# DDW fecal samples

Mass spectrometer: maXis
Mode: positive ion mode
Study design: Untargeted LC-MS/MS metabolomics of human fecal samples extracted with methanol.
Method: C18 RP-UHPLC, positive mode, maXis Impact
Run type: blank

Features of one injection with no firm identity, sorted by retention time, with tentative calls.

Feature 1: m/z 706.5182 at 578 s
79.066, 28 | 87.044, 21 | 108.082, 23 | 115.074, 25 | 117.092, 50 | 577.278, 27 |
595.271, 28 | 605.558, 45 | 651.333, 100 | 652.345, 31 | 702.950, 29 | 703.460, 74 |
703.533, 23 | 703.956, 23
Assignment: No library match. No confident formula. By mass alone: 117.092 C6H13O2+, 87.044 C4H7O2+.

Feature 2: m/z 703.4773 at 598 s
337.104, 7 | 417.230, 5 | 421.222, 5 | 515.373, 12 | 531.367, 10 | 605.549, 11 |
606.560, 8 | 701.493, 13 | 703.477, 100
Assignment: Tentative composition C39H68NaO9+. Another ion of the same compound would help confirm this.

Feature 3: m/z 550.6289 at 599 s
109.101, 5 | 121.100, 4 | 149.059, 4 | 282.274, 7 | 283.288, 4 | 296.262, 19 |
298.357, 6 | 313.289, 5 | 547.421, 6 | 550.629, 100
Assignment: Tentative composition C38H80N+.

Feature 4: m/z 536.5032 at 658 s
250.253, 9 C17H32N+ | 262.254, 100 C18H32N+ | 263.256, 33 | 280.264, 21 C18H34NO+ | 281.296, 7 | 282.280, 57 C18H36NO+ |
283.286, 7 | 299.302, 7 | 310.312, 6 C20H40NO+ | 318.792, 5 | 336.804, 6 | 426.801, 6
Assignment: A weak lead: Cer 34:2;O2, C34H65NO3, [M+H]+. Confidence 0.52.

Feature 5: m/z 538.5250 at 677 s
109.103, 3 | 252.268, 12 C17H34N+ | 264.270, 100 C18H34N+ | 265.272, 20 | 266.272, 4 | 281.298, 6 |
282.281, 46 C18H36NO+ | 283.282, 11 | 299.306, 10 | 336.803, 4 | 520.507, 3
Assignment: Probably Cer 34:1;O2, C34H67NO3, as [M+H]+. Confidence 0.78.

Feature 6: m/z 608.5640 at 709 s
121.102, 4 | 191.179, 5 C14H23+ | 250.254, 7 C17H32N+ | 262.253, 100 C18H32N+ | 263.257, 15 | 280.262, 20 C18H34NO+ |
281.266, 6 | 572.547, 4 | 590.544, 10
Assignment: C38H74NO4+; most likely C38H73NO4 as [M+H]+. No structure assigned. Confidence 0.97.

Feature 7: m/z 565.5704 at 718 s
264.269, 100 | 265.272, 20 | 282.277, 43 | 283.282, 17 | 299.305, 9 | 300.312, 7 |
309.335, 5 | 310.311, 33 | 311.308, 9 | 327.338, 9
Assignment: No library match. Tentative formulas, best first: C36H73N2O2+ (76% of fragment height).

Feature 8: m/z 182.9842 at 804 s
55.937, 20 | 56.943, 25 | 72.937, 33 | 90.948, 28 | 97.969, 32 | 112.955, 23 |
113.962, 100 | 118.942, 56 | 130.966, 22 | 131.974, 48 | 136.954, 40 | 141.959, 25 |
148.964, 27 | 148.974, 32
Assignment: Likely inorganic or metal-containing ion. Confidence 0.80.
